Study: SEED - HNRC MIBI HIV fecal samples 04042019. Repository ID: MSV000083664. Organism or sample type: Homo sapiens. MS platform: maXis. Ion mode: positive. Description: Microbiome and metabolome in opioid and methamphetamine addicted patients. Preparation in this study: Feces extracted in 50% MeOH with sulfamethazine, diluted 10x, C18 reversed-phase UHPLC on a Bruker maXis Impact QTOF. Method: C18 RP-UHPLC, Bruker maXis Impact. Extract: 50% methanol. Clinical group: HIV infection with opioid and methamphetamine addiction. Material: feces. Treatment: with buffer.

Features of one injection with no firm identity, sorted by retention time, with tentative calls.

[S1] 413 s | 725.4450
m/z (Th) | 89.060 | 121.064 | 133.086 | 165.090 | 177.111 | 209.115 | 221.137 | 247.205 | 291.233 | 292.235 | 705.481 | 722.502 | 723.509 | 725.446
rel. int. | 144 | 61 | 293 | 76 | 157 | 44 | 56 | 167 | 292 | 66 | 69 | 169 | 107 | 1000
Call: By mass alone: 133.086 C6H13O3+, 121.064 C8H9O+, 89.060 C4H9O2+. Possible markers: 133.086 (polyethylene glycol unit), 89.060 (polyethylene glycol unit).

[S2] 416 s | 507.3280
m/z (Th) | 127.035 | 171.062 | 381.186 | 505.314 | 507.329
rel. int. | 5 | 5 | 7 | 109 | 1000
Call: Tentative composition C27H48NaO7+. Another ion of the same compound would help confirm this.

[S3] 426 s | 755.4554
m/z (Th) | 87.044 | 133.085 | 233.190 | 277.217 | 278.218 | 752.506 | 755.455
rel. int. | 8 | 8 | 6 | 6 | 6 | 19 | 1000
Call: Likely formula C38H68O13 ([M+Na]+, ion C38H68NaO13+). Another ion of the same compound would help confirm this.

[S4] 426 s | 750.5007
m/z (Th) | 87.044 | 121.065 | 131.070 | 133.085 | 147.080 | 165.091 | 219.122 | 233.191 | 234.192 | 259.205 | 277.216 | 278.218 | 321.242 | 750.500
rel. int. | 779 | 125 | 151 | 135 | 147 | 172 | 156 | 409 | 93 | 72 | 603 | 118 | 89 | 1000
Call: Tentatively CCCCCCCCc1ccc(OCCOCCOCCOCCOCCOCCOCCOCCOCCOCCOCCOC(C)=O)cc1 or a related isomer (C38H68O13, [M+NH4]+).
Possible structures for C38H68O13 [M+NH4]+ (probability): CCCCCCCCc1ccc(OCCOCCOCCOCCOCCOCCOCCOCCOCCOCCOCCOC(C)=O)cc1: 0.30; CC(=O)OCCOCCOCCOCCOCCOCCOCCOCCOCCOCCOCCOc1ccc(C(C)(C)CC(C)(C)C)cc1 (in silico): 0.11; other: 0.59

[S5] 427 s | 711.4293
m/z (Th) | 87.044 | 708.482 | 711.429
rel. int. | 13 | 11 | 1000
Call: Tentative composition C36H64NaO12+. Another ion of the same compound would help confirm this.

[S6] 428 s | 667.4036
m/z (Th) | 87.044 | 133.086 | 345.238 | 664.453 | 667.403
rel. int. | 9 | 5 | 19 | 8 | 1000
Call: Tentatively CCCCCCCCc1ccc(OCCOCCOCCOCCOCCOCCOCCOCCOCCOC(C)=O)cc1 or a related isomer (C34H60O11, [M+Na]+). Another ion of the same compound would help confirm this.

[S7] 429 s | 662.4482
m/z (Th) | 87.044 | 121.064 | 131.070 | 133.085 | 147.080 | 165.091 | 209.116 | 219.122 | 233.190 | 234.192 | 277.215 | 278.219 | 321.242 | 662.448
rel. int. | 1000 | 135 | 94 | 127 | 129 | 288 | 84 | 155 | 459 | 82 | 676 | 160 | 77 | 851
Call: Tentatively CCCCCCCCc1ccc(OCCOCCOCCOCCOCCOCCOCCOCCOCCOC(C)=O)cc1 or a related isomer (C34H60O11, [M+NH4]+).
Possible structures for C34H60O11 [M+NH4]+ (probability): CCCCCCCCc1ccc(OCCOCCOCCOCCOCCOCCOCCOCCOCCOC(C)=O)cc1: 0.22; CC(=O)OCCOCCOCCOCCOCCOCCOCCOCCOCCOc1ccc(C(C)(C)CC(C)(C)C)cc1 (in silico): 0.06; other: 0.72

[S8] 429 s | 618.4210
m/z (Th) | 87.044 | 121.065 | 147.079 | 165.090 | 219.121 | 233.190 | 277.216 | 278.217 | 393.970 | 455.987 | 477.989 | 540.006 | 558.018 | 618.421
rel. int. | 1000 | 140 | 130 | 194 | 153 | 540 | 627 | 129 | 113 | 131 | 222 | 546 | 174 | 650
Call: Tentatively CCCCCCCCc1ccc(OCCOCCOCCOCCOCCOCCOCCOCCOC(C)=O)cc1 or a related isomer (C32H56O10, [M+NH4]+).
Possible structures for C32H56O10 [M+NH4]+ (probability): CCCCCCCCc1ccc(OCCOCCOCCOCCOCCOCCOCCOCCOC(C)=O)cc1: 0.28; CC(=O)OCCOCCOCCOCCOCCOCCOCCOCCOc1ccc(C(C)(C)CC(C)(C)C)cc1 (in silico): 0.11; other: 0.61

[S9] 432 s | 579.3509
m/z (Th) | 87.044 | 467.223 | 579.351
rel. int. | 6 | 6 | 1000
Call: Likely formula C30H52O9 ([M+Na]+, ion C30H52NaO9+). Another ion of the same compound would help confirm this.

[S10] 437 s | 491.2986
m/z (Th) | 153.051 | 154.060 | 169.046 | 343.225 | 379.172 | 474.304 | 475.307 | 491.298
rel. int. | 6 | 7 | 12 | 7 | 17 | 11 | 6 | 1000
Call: Likely formula C26H44O7 ([M+Na]+, ion C26H44NaO7+). This scan alone may not settle the call.

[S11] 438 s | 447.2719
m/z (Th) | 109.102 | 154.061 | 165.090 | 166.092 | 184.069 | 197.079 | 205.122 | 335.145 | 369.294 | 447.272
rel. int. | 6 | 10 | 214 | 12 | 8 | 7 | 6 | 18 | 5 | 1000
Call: Tentative composition C24H40NaO6+. This scan alone may not settle the call.

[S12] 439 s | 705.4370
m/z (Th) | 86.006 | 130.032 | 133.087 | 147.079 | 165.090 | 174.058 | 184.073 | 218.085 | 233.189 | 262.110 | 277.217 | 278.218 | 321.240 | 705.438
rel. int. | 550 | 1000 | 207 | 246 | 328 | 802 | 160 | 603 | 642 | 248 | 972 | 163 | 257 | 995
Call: Unknown.

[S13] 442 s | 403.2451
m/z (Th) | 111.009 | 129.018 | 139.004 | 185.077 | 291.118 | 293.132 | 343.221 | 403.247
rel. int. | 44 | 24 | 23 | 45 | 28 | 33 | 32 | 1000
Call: Tentative composition C22H36NaO5+. This scan alone may not settle the call.

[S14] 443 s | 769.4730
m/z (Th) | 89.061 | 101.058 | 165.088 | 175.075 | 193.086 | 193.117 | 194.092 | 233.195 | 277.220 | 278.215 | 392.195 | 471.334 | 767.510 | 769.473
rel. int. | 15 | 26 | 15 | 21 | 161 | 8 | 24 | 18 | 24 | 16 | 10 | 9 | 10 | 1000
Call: Likely formula C39H70O13 ([M+Na]+, ion C39H70NaO13+). Another ion of the same compound would help confirm this.

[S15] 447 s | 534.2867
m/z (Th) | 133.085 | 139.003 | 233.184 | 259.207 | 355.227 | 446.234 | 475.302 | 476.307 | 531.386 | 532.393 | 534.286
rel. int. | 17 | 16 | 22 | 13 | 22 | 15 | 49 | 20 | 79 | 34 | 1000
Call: Tentative composition C27H45NNaO6S+. This scan alone may not settle the call.

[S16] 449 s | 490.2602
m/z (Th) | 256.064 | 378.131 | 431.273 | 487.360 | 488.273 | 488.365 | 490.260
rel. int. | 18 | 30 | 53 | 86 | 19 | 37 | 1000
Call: Tentative composition C25H41NNaO5S+. Another ion of the same compound would help confirm this.

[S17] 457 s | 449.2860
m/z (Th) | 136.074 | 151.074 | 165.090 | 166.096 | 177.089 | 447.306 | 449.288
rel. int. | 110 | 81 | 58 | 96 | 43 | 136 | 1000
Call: Tentative composition C24H42NaO6+. Another ion of the same compound would help confirm this.

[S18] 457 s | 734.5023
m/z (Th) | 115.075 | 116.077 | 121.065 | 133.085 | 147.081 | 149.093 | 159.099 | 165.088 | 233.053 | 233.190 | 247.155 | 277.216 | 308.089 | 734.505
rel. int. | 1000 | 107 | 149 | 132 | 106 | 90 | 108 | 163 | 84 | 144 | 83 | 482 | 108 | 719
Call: [M+NH4]+ of C38H68O12; best candidate, uncertain: CCCCCCCCc1ccc(OCCOCCOCCOCCOCCOCCOCCOCCOCCOCCOC(=O)CCC)cc1. Class: Phenol ethers.
Possible structures (probability): CCCCCCCCc1ccc(OCCOCCOCCOCCOCCOCCOCCOCCOCCOCCOC(=O)CCC)cc1 as [M+NH4]+: 0.60; C=COCCOCCOCCOCCOCCOCCOCCOCCOCCOCCOCCOc1ccc(CCCCCCCC)cc1 as [M+NH4]+: 0.05; CCCCCCCCc1ccc(OCCOCCOCCOCCOCCOCCOCCOCCOCCOCCOCCOCCN)cc1 as [M+H]+: 0.04; CCCC(=O)OCCOCCOCCOCCOCCOCCOCCOCCOCCOCCOc1ccc(C(C)(C)CC(C)(C)C)cc1 as [M+NH4]+ (in silico): 0.03; other: 0.28

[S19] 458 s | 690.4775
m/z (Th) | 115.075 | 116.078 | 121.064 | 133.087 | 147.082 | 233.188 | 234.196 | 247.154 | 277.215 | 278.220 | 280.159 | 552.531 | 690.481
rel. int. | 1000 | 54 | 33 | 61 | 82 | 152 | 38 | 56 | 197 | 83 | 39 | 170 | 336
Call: [M+NH4]+ of C36H64O11; best candidate, uncertain: CCCCCCCCc1ccc(OCCOCCOCCOCCOCCOCCOCCOCCOCCOC(=O)CCC)cc1.
Possible structures (probability): CCCCCCCCc1ccc(OCCOCCOCCOCCOCCOCCOCCOCCOCCOC(=O)CCC)cc1 as [M+NH4]+: 0.61; C=COCCOCCOCCOCCOCCOCCOCCOCCOCCOCCOc1ccc(CCCCCCCC)cc1 as [M+NH4]+: 0.06; CCCCCCCCc1ccc(OCCOCCOCCOCCOCCOCCOCCOCCOCCOCCOCCN)cc1 as [M+H]+: 0.05; other: 0.28

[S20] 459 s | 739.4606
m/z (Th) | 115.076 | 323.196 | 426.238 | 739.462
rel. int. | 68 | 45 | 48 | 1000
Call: [M+Na]+ of C38H68O12; best candidate, uncertain: CCCCCCCCc1ccc(OCCOCCOCCOCCOCCOCCOCCOCCOCCOCCOC(=O)CCC)cc1. Another ion of the same compound would help confirm this.

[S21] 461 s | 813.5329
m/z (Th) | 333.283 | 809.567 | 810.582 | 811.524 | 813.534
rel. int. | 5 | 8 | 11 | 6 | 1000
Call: Tentative composition C42H78NaO13+. Another ion of the same compound would help confirm this.

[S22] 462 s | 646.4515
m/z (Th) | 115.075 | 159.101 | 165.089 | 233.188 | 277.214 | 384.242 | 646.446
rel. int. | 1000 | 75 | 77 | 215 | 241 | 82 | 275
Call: By mass alone: 159.101 C8H15O3+, 115.075 C6H11O2+.

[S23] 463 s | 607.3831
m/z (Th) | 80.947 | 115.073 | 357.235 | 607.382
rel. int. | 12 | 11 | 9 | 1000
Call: Tentative composition C32H56NaO9+. Another ion of the same compound would help confirm this.

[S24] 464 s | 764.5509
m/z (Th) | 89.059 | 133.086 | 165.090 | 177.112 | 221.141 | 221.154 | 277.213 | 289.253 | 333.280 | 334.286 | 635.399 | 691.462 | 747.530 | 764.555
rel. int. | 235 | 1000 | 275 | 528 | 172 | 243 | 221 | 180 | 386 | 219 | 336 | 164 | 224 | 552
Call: By mass alone: 133.086 C6H13O3+, 89.059 C4H9O2+. Possible markers: 133.086 (polyethylene glycol unit), 89.059 (polyethylene glycol unit).

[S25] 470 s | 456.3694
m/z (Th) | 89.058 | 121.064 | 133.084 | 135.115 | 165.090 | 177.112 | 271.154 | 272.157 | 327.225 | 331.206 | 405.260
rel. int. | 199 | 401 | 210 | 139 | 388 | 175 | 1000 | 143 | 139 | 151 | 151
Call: Likely formula C26H46O5 ([M+NH4]+, ion C26H50NO5+). This scan alone may not settle the call.
Possible structures for C26H46O5 [M+NH4]+ (probability): 2-[2-[2-(2-dodecoxyethoxy)ethoxy]ethoxy]ethoxybenzene, CCCCCCCCCCCCOCCOCCOCCOCCOc1ccccc1: 0.41; other: 0.59

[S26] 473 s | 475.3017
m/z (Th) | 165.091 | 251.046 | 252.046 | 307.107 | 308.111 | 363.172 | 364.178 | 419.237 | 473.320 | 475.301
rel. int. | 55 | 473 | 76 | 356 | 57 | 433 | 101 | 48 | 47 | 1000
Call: Losses from the precursor: C4H8 to 419.237. By mass alone: 165.091 C10H13O2+.

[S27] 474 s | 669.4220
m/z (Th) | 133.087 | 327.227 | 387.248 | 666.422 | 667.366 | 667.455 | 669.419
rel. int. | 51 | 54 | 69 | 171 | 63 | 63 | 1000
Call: Tentative composition C36H62NO8S+. What was isolated is the M+1 isotope of that ion.

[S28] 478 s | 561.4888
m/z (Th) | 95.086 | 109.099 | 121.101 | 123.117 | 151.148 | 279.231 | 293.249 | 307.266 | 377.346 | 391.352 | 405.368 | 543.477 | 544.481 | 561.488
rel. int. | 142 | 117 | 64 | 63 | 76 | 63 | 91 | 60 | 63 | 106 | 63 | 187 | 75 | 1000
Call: Losses from the precursor: H2O to 543.477. Tentative composition C36H65O4+. Class: Fatty Acyls.

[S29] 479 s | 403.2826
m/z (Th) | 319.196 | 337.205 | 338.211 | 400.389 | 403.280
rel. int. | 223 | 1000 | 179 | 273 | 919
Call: Tentative composition C23H40NaO4+. This scan alone may not settle the call. Much of the strong signal is not assigned to this ion.
